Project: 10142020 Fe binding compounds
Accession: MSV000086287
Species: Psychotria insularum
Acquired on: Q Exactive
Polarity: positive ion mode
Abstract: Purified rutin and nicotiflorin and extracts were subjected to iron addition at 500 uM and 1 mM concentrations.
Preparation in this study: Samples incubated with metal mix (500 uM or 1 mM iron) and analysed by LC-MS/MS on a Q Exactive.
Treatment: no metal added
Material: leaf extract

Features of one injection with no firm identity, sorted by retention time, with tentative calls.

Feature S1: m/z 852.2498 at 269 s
139.0391 0.20 = C7H7O3+
147.0441 0.39 = C9H7O2+
163.0391 1.00 = C9H7O3+
165.0548 0.38 = C9H9O3+
205.0497 0.17 = C11H9O4+
241.0496 0.12 = C14H9O4+
247.0602 0.31 = C13H11O5+
255.0652 0.10 = C15H11O4+
259.0602 0.29 = C14H11O5+
273.0758 0.98 = C15H13O5+
301.0707 0.57 = C16H13O6+
361.0709 0.26 = C21H13O6+
391.0811 0.09 = C22H15O7+
403.0815 0.48 = C23H15O7+
411.1086 0.09 = C22H19O8+
421.0919 0.11 = C23H17O8+
437.0866 0.12 = C23H17O9+
453.1181 0.11 = C24H21O9+
463.1026 0.26 = C25H19O9+
563.1555 0.15 = C30H27O11+
573.1392 0.18 = C31H25O11+
683.1757 0.19 = C37H31O13+
Annotation: Tentatively Oc1ccc(C2c3c4c(c(O)c(C5c6ccc(O)cc6OC(c6ccc(O)c(O)c6)C5O)c3OC(c3ccc(O)c(O)c3)C2O)CC(O)C(c2ccc(O)c(O)c2)O4)c(O)c1 or a related isomer (C45H38O16, [M+NH4]+). Likely class: Flavonoids. Estimated probability 0.52.
Structure candidates for C45H38O16 [M+NH4]+, most likely first: Fisetinidol-(4beta->8)-catechin-(6->4beta)-ent-fisetinidol, Oc1ccc2c(c1)OC(c1ccc(O)c(O)c1)C(O)C2c1c(O)c2c(c(C3c4ccc(O)cc4OC(c4ccc(O)c(O)c4)C3O)c1O)OC(c1ccc(O)c(O)c1)C(O)C2, p=0.19; Oc1ccc(C2c3c(O)c(C4c5ccc(O)cc5OC(c5ccc(O)c(O)c5)C4O)c4c(c3OC(c3ccc(O)c(O)c3)C2O)CC(O)C(c2ccc(O)c(O)c2)O4)c(O)c1, p=0.10; Oc1ccc(C2c3c4c(c(O)c(C5c6ccc(O)cc6OC(c6ccc(O)c(O)c6)C5O)c3OC(c3ccc(O)c(O)c3)C2O)CC(O)C(c2ccc(O)c(O)c2)O4)c(O)c1, p=0.03; not listed, p=0.68

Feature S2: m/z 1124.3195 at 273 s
139.0391 0.16 = C7H7O3+
147.0443 0.22 = C9H7O2+
163.0392 1.00 = C9H7O3+
165.0551 0.12 = C9H9O3+
205.0494 0.13 = C11H9O4+
241.0501 0.14 = C14H9O4+
247.0607 0.29 = C13H11O5+
255.0656 0.11 = C15H11O4+
259.0605 0.22 = C14H11O5+
271.0611 0.09 = C15H11O5+
273.0760 0.76 = C15H13O5+
283.0600 0.15 = C16H11O5+
301.0709 0.50 = C16H13O6+
361.0711 0.11 = C21H13O6+
375.0869 0.58 = C22H15O6+
393.0977 0.44 = C22H17O7+
403.0818 0.27 = C23H15O7+
409.0925 0.17 = C22H17O8+
411.1083 0.09 = C22H19O8+
435.1089 0.22 = C24H19O8+
463.1029 0.11 = C25H19O9+
545.1453 0.14
Annotation: Ion C60H54NO21+, likely [M+NH4]+ of C60H50O21; structure open. Likely class: Flavonoids. Estimated probability 0.80.
Structure candidates for C60H50O21 [M+NH4]+, most likely first: Oc1ccc2c(c1)OC(c1ccc(O)c(O)c1)C(O)C2c1cc2c(cc1O)OC(c1ccc(O)c(O)c1)C(O)C2c1c(O)c(C2c3ccc(O)cc3OC(c3ccc(O)c(O)c3)C2O)c(O)c2c1OC(c1ccc(O)c(O)c1)C(O)C2, p=0.14; Oc1ccc2c(c1)OC(c1ccc(O)c(O)c1)C(O)C2c1cc2c(cc1O)OC(c1ccc(O)c(O)c1)C(O)C2c1cc2c(cc1O)OC(c1ccc(O)c(O)c1)C(O)C2c1c(O)cc2c(c1O)CC(O)C(c1ccc(O)c(O)c1)O2, p=0.07; Oc1ccc2c(c1)OC(c1ccc(O)c(O)c1)C(O)C2c1cc2c(cc1O)OC(c1ccc(O)c(O)c1)C(O)C2c1c(O)c2c(c(C3c4ccc(O)cc4OC(c4ccc(O)c(O)c4)C3O)c1O)OC(c1ccc(O)c(O)c1)C(O)C2, p=0.04; not listed, p=0.75

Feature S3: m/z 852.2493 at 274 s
139.0392 0.23 = C7H7O3+
147.0442 0.33 = C9H7O2+
163.0392 1.00 = C9H7O3+
165.0548 0.34 = C9H9O3+
205.0499 0.18 = C11H9O4+
241.0499 0.14 = C14H9O4+
247.0603 0.30 = C13H11O5+
255.0657 0.09 = C15H11O4+
259.0604 0.28 = C14H11O5+
273.0759 0.78 = C15H13O5+
301.0709 0.68 = C16H13O6+
361.0709 0.25 = C21H13O6+
391.0818 0.07 = C22H15O7+
403.0818 0.47 = C23H15O7+
411.1082 0.09 = C22H19O8+
421.0923 0.11 = C23H17O8+
437.0860 0.11 = C23H17O9+
453.1188 0.15 = C24H21O9+
463.1028 0.25 = C25H19O9+
563.1558 0.23 = C30H27O11+
573.1396 0.18 = C31H25O11+
683.1765 0.18 = C37H31O13+
Annotation: Tentatively Oc1ccc(C2c3c4c(c(O)c(C5c6ccc(O)cc6OC(c6ccc(O)c(O)c6)C5O)c3OC(c3ccc(O)c(O)c3)C2O)CC(O)C(c2ccc(O)c(O)c2)O4)c(O)c1 or a related isomer (C45H38O16, [M+NH4]+). Likely class: Flavonoids. Estimated probability 0.52.
Structure candidates for C45H38O16 [M+NH4]+, most likely first: Fisetinidol-(4beta->8)-catechin-(6->4beta)-ent-fisetinidol, Oc1ccc2c(c1)OC(c1ccc(O)c(O)c1)C(O)C2c1c(O)c2c(c(C3c4ccc(O)cc4OC(c4ccc(O)c(O)c4)C3O)c1O)OC(c1ccc(O)c(O)c1)C(O)C2, p=0.19; Oc1ccc(C2c3c(O)c(C4c5ccc(O)cc5OC(c5ccc(O)c(O)c5)C4O)c4c(c3OC(c3ccc(O)c(O)c3)C2O)CC(O)C(c2ccc(O)c(O)c2)O4)c(O)c1, p=0.10; Oc1ccc(C2c3c4c(c(O)c(C5c6ccc(O)cc6OC(c6ccc(O)c(O)c6)C5O)c3OC(c3ccc(O)c(O)c3)C2O)CC(O)C(c2ccc(O)c(O)c2)O4)c(O)c1, p=0.03; not listed, p=0.68

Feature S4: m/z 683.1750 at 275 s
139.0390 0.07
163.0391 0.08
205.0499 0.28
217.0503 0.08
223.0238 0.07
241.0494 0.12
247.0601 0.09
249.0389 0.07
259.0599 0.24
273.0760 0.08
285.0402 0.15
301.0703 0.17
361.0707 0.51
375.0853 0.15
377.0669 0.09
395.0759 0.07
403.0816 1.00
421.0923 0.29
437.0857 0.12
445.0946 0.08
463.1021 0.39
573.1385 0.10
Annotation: Formula candidates: C30H36O16P+ 0.21.

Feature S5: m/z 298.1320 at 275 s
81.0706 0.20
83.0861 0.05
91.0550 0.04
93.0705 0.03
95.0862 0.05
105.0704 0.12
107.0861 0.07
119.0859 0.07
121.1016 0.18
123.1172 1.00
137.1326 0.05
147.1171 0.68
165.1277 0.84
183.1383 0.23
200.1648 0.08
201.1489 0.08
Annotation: By mass alone: 147.1171 C11H15+, 137.1326 C10H17+, 123.1172 C9H15+, 121.1016 C9H13+, 119.0859 C9H11+, 107.0861 C8H11+, 105.0704 C8H9+, 81.0706 C6H9+. Formula candidates: C14H21ClN3O2+ 0.16.

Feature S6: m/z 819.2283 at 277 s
123.0444 0.10 = C7H7O2+
131.0493 0.11 = C9H7O+
139.0392 0.20 = C7H7O3+
147.0442 1.00 = C9H7O2+
149.0598 0.14 = C9H9O2+
163.0391 0.62 = C9H7O3+
165.0550 0.30 = C9H9O3+
205.0497 0.12 = C11H9O4+
217.0499 0.09 = C12H9O4+
231.0648 0.13 = C13H11O4+
241.0499 0.13 = C14H9O4+
247.0607 0.13 = C13H11O5+
257.0811 0.51 = C15H13O4+
259.0605 0.34 = C14H11O5+
273.0758 0.51 = C15H13O5+
285.0757 0.15 = C16H13O5+
301.0708 0.53 = C16H13O6+
361.0714 0.21 = C21H13O6+
403.0817 0.27 = C23H15O7+
421.0922 0.19 = C23H17O8+
447.1090 0.09 = C25H19O8+
453.1196 0.10 = C24H21O9+
Annotation: Ion C45H39O15+, likely [M+H]+ of C45H38O15; structure open. Likely class: Flavonoids. Estimated probability 0.99.
Structure candidates for C45H38O15 [M+H]+, most likely first: Oc1ccc(C2c3c(O)c(C4CC(c5ccc(O)c(O)c5)Oc5cc(O)ccc54)c4c(c3OC(c3ccc(O)c(O)c3)C2O)CC(O)C(c2ccc(O)c(O)c2)O4)c(O)c1 (in silico), p=0.07; Oc1ccc(C2c3c4c(c(O)c(C5CC(c6ccc(O)c(O)c6)Oc6cc(O)ccc65)c3OC(c3ccc(O)c(O)c3)C2O)CC(O)C(c2ccc(O)c(O)c2)O4)c(O)c1 (in silico), p=0.03; not listed, p=0.90

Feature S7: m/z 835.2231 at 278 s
119.0495 0.07 = C8H7O+
139.0392 0.20 = C7H7O3+
147.0442 0.42 = C9H7O2+
163.0391 1.00 = C9H7O3+
165.0549 0.33 = C9H9O3+
205.0498 0.14 = C11H9O4+
241.0496 0.12 = C14H9O4+
247.0603 0.23 = C13H11O5+
255.0658 0.10 = C15H11O4+
259.0603 0.24 = C14H11O5+
273.0759 0.63 = C15H13O5+
301.0709 0.50 = C16H13O6+
361.0706 0.14 = C21H13O6+
391.0815 0.08 = C22H15O7+
403.0816 0.29 = C23H15O7+
411.1087 0.07 = C22H19O8+
421.0920 0.07 = C23H17O8+
437.0863 0.10 = C23H17O9+
453.1183 0.08 = C24H21O9+
463.1027 0.14 = C25H19O9+
563.1550 0.08 = C30H27O11+
573.1406 0.10 = C31H25O11+
Annotation: Tentatively Oc1ccc(C2c3c4c(c(O)c(C5c6ccc(O)cc6OC(c6ccc(O)c(O)c6)C5O)c3OC(c3ccc(O)c(O)c3)C2O)CC(O)C(c2ccc(O)c(O)c2)O4)c(O)c1 or a related isomer (C45H38O16, [M+H]+). Likely class: Flavonoids. Estimated probability 0.52.
Structure candidates for C45H38O16 [M+H]+, most likely first: Fisetinidol-(4beta->8)-catechin-(6->4beta)-ent-fisetinidol, Oc1ccc2c(c1)OC(c1ccc(O)c(O)c1)C(O)C2c1c(O)c2c(c(C3c4ccc(O)cc4OC(c4ccc(O)c(O)c4)C3O)c1O)OC(c1ccc(O)c(O)c1)C(O)C2, p=0.14; Oc1ccc(C2c3c(O)c(C4c5ccc(O)cc5OC(c5ccc(O)c(O)c5)C4O)c4c(c3OC(c3ccc(O)c(O)c3)C2O)CC(O)C(c2ccc(O)c(O)c2)O4)c(O)c1, p=0.07; Oc1ccc(C2c3c4c(c(O)c(C5c6ccc(O)cc6OC(c6ccc(O)c(O)c6)C5O)c3OC(c3ccc(O)c(O)c3)C2O)CC(O)C(c2ccc(O)c(O)c2)O4)c(O)c1, p=0.04; not listed, p=0.75

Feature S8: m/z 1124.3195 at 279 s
139.0392 0.16 = C7H7O3+
147.0442 0.23 = C9H7O2+
163.0392 1.00 = C9H7O3+
165.0549 0.11 = C9H9O3+
205.0499 0.10 = C11H9O4+
241.0497 0.12 = C14H9O4+
247.0604 0.26 = C13H11O5+
255.0652 0.13 = C15H11O4+
259.0602 0.15 = C14H11O5+
271.0605 0.10 = C15H11O5+
273.0759 0.74 = C15H13O5+
283.0613 0.12 = C16H11O5+
301.0708 0.37 = C16H13O6+
361.0710 0.11 = C21H13O6+
375.0867 0.46 = C22H15O6+
393.0974 0.36 = C22H17O7+
403.0815 0.23 = C23H15O7+
409.0917 0.15 = C22H17O8+
421.0928 0.06 = C23H17O8+
435.1083 0.13 = C24H19O8+
463.1025 0.09 = C25H19O9+
545.1429 0.11
Annotation: Ion C60H54NO21+, likely [M+NH4]+ of C60H50O21; structure open. Likely class: Flavonoids. Estimated probability 0.80.
Structure candidates for C60H50O21 [M+NH4]+, most likely first: Oc1ccc2c(c1)OC(c1ccc(O)c(O)c1)C(O)C2c1cc2c(cc1O)OC(c1ccc(O)c(O)c1)C(O)C2c1c(O)c(C2c3ccc(O)cc3OC(c3ccc(O)c(O)c3)C2O)c(O)c2c1OC(c1ccc(O)c(O)c1)C(O)C2, p=0.14; Oc1ccc2c(c1)OC(c1ccc(O)c(O)c1)C(O)C2c1cc2c(cc1O)OC(c1ccc(O)c(O)c1)C(O)C2c1cc2c(cc1O)OC(c1ccc(O)c(O)c1)C(O)C2c1c(O)cc2c(c1O)CC(O)C(c1ccc(O)c(O)c1)O2, p=0.07; Oc1ccc2c(c1)OC(c1ccc(O)c(O)c1)C(O)C2c1cc2c(cc1O)OC(c1ccc(O)c(O)c1)C(O)C2c1c(O)c2c(c(C3c4ccc(O)cc4OC(c4ccc(O)c(O)c4)C3O)c1O)OC(c1ccc(O)c(O)c1)C(O)C2, p=0.04; not listed, p=0.75

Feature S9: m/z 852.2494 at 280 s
139.0391 0.10 = C7H7O3+
147.0442 0.19 = C9H7O2+
163.0391 1.00 = C9H7O3+
165.0549 0.15 = C9H9O3+
205.0497 0.10 = C11H9O4+
241.0498 0.06 = C14H9O4+
247.0603 0.19 = C13H11O5+
255.0653 0.06 = C15H11O4+
259.0604 0.13 = C14H11O5+
273.0759 0.60 = C15H13O5+
285.0396 0.04
301.0708 0.27 = C16H13O6+
361.0708 0.15 = C21H13O6+
403.0817 0.27 = C23H15O7+
411.1083 0.04 = C22H19O8+
421.0927 0.06 = C23H17O8+
437.0854 0.06
453.1178 0.05 = C24H21O9+
463.1026 0.15 = C25H19O9+
563.1556 0.08 = C30H27O11+
573.1397 0.10 = C31H25O11+
683.1764 0.11 = C37H31O13+
Annotation: Tentatively Oc1ccc(C2c3c4c(c(O)c(C5c6ccc(O)cc6OC(c6ccc(O)c(O)c6)C5O)c3OC(c3ccc(O)c(O)c3)C2O)CC(O)C(c2ccc(O)c(O)c2)O4)c(O)c1 or a related isomer (C45H38O16, [M+NH4]+). Likely class: Flavonoids. Estimated probability 0.52.
Structure candidates for C45H38O16 [M+NH4]+, most likely first: Fisetinidol-(4beta->8)-catechin-(6->4beta)-ent-fisetinidol, Oc1ccc2c(c1)OC(c1ccc(O)c(O)c1)C(O)C2c1c(O)c2c(c(C3c4ccc(O)cc4OC(c4ccc(O)c(O)c4)C3O)c1O)OC(c1ccc(O)c(O)c1)C(O)C2, p=0.19; Oc1ccc(C2c3c(O)c(C4c5ccc(O)cc5OC(c5ccc(O)c(O)c5)C4O)c4c(c3OC(c3ccc(O)c(O)c3)C2O)CC(O)C(c2ccc(O)c(O)c2)O4)c(O)c1, p=0.10; Oc1ccc(C2c3c4c(c(O)c(C5c6ccc(O)cc6OC(c6ccc(O)c(O)c6)C5O)c3OC(c3ccc(O)c(O)c3)C2O)CC(O)C(c2ccc(O)c(O)c2)O4)c(O)c1, p=0.03; not listed, p=0.68

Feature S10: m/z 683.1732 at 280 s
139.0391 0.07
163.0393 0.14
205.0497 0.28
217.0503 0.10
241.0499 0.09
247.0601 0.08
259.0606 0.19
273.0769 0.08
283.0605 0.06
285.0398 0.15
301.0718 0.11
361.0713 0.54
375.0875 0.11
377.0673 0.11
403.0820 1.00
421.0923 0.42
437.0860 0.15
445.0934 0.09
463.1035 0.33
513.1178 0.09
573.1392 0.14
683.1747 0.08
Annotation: Formula candidates: C30H36O16P+ 0.26.

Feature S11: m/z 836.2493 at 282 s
131.0494 0.14 = C9H7O+
139.0392 0.20 = C7H7O3+
147.0443 0.59 = C9H7O2+
149.0600 0.17 = C9H9O2+
163.0392 1.00 = C9H7O3+
165.0549 0.23 = C9H9O3+
205.0499 0.15 = C11H9O4+
241.0499 0.11 = C14H9O4+
247.0603 0.23 = C13H11O5+
257.0811 0.23 = C15H13O4+
259.0603 0.30 = C14H11O5+
273.0760 0.64 = C15H13O5+
285.0760 0.15 = C16H13O5+
301.0708 0.58 = C16H13O6+
361.0708 0.26 = C21H13O6+
403.0819 0.41 = C23H15O7+
421.0921 0.18 = C23H17O8+
463.1031 0.10 = C25H19O9+
547.1624 0.11 = C30H27O10+
557.1453 0.09 = C31H25O10+
667.1810 0.10 = C37H31O12+
683.1765 0.10 = C37H31O13+
Annotation: Ion C45H42NO15+, likely [M+NH4]+ of C45H38O15; structure open. A better scan would help confirm this. Estimated probability 0.73.

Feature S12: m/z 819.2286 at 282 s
123.0445 0.09 = C7H7O2+
131.0495 0.30 = C9H7O+
139.0392 0.19 = C7H7O3+
147.0443 0.63 = C9H7O2+
149.0600 0.32 = C9H9O2+
163.0392 1.00 = C9H7O3+
165.0550 0.24 = C9H9O3+
205.0500 0.16 = C11H9O4+
231.0652 0.10 = C13H11O4+
241.0497 0.11 = C14H9O4+
247.0604 0.17 = C13H11O5+
255.0654 0.14 = C15H11O4+
257.0811 0.35 = C15H13O4+
259.0606 0.34 = C14H11O5+
273.0760 0.95 = C15H13O5+
285.0756 0.16 = C16H13O5+
301.0709 0.47 = C16H13O6+
361.0710 0.23 = C21H13O6+
391.0817 0.12 = C22H15O7+
403.0819 0.35 = C23H15O7+
421.0929 0.12 = C23H17O8+
437.1335 0.10
Annotation: Ion C45H39O15+, likely [M+H]+ of C45H38O15; structure open. Likely class: Flavonoids. Estimated probability 0.99.
Structure candidates for C45H38O15 [M+H]+, most likely first: Oc1ccc(C2c3c(O)c(C4CC(c5ccc(O)c(O)c5)Oc5cc(O)ccc54)c4c(c3OC(c3ccc(O)c(O)c3)C2O)CC(O)C(c2ccc(O)c(O)c2)O4)c(O)c1 (in silico), p=0.07; Oc1ccc(C2c3c4c(c(O)c(C5CC(c6ccc(O)c(O)c6)Oc6cc(O)ccc65)c3OC(c3ccc(O)c(O)c3)C2O)CC(O)C(c2ccc(O)c(O)c2)O4)c(O)c1 (in silico), p=0.03; not listed, p=0.90

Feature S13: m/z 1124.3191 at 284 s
123.0445 0.10 = C7H7O2+
139.0390 0.16 = C7H7O3+
147.0442 0.23 = C9H7O2+
163.0392 1.00 = C9H7O3+
165.0548 0.17 = C9H9O3+
205.0496 0.16 = C11H9O4+
241.0498 0.13 = C14H9O4+
247.0606 0.34 = C13H11O5+
255.0651 0.12 = C15H11O4+
259.0598 0.24 = C14H11O5+
271.0605 0.11 = C15H11O5+
273.0761 0.88 = C15H13O5+
283.0602 0.20 = C16H11O5+
285.0763 0.11 = C16H13O5+
301.0713 0.42 = C16H13O6+
361.0699 0.17 = C21H13O6+
375.0868 0.49 = C22H15O6+
393.0970 0.43 = C22H17O7+
403.0822 0.31 = C23H15O7+
409.0919 0.17 = C22H17O8+
463.1031 0.16 = C25H19O9+
545.1437 0.12
Annotation: Ion C60H54NO21+, likely [M+NH4]+ of C60H50O21; structure open. Likely class: Flavonoids. Estimated probability 0.80.
Structure candidates for C60H50O21 [M+NH4]+, most likely first: Oc1ccc2c(c1)OC(c1ccc(O)c(O)c1)C(O)C2c1cc2c(cc1O)OC(c1ccc(O)c(O)c1)C(O)C2c1c(O)c(C2c3ccc(O)cc3OC(c3ccc(O)c(O)c3)C2O)c(O)c2c1OC(c1ccc(O)c(O)c1)C(O)C2, p=0.14; Oc1ccc2c(c1)OC(c1ccc(O)c(O)c1)C(O)C2c1cc2c(cc1O)OC(c1ccc(O)c(O)c1)C(O)C2c1cc2c(cc1O)OC(c1ccc(O)c(O)c1)C(O)C2c1c(O)cc2c(c1O)CC(O)C(c1ccc(O)c(O)c1)O2, p=0.07; Oc1ccc2c(c1)OC(c1ccc(O)c(O)c1)C(O)C2c1cc2c(cc1O)OC(c1ccc(O)c(O)c1)C(O)C2c1c(O)c2c(c(C3c4ccc(O)cc4OC(c4ccc(O)c(O)c4)C3O)c1O)OC(c1ccc(O)c(O)c1)C(O)C2, p=0.04; not listed, p=0.75

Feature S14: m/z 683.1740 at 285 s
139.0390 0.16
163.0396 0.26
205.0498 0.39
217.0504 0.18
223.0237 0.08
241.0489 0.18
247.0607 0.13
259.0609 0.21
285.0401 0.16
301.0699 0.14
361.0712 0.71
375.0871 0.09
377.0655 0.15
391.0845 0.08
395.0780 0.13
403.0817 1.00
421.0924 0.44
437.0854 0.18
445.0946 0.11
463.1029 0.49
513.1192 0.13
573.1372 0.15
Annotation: Formula candidates: C30H36O16P+ 0.25.

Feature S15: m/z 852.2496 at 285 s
139.0392 0.09 = C7H7O3+
147.0443 0.19 = C9H7O2+
163.0392 1.00 = C9H7O3+
165.0549 0.15 = C9H9O3+
205.0499 0.08 = C11H9O4+
241.0498 0.05 = C14H9O4+
247.0604 0.17 = C13H11O5+
255.0653 0.05 = C15H11O4+
259.0606 0.12 = C14H11O5+
273.0760 0.60 = C15H13O5+
301.0710 0.24 = C16H13O6+
361.0709 0.16 = C21H13O6+
391.0817 0.03
403.0818 0.24 = C23H15O7+
411.1096 0.04 = C22H19O8+
421.0919 0.06 = C23H17O8+
437.0859 0.07 = C23H17O9+
453.1163 0.03
463.1026 0.13 = C25H19O9+
563.1565 0.07 = C30H27O11+
573.1401 0.10 = C31H25O11+
683.1769 0.11 = C37H31O13+
Annotation: Tentatively Oc1ccc(C2c3c4c(c(O)c(C5c6ccc(O)cc6OC(c6ccc(O)c(O)c6)C5O)c3OC(c3ccc(O)c(O)c3)C2O)CC(O)C(c2ccc(O)c(O)c2)O4)c(O)c1 or a related isomer (C45H38O16, [M+NH4]+). Likely class: Flavonoids. Estimated probability 0.52.
Structure candidates for C45H38O16 [M+NH4]+, most likely first: Fisetinidol-(4beta->8)-catechin-(6->4beta)-ent-fisetinidol, Oc1ccc2c(c1)OC(c1ccc(O)c(O)c1)C(O)C2c1c(O)c2c(c(C3c4ccc(O)cc4OC(c4ccc(O)c(O)c4)C3O)c1O)OC(c1ccc(O)c(O)c1)C(O)C2, p=0.19; Oc1ccc(C2c3c(O)c(C4c5ccc(O)cc5OC(c5ccc(O)c(O)c5)C4O)c4c(c3OC(c3ccc(O)c(O)c3)C2O)CC(O)C(c2ccc(O)c(O)c2)O4)c(O)c1, p=0.10; Oc1ccc(C2c3c4c(c(O)c(C5c6ccc(O)cc6OC(c6ccc(O)c(O)c6)C5O)c3OC(c3ccc(O)c(O)c3)C2O)CC(O)C(c2ccc(O)c(O)c2)O4)c(O)c1, p=0.03; not listed, p=0.68
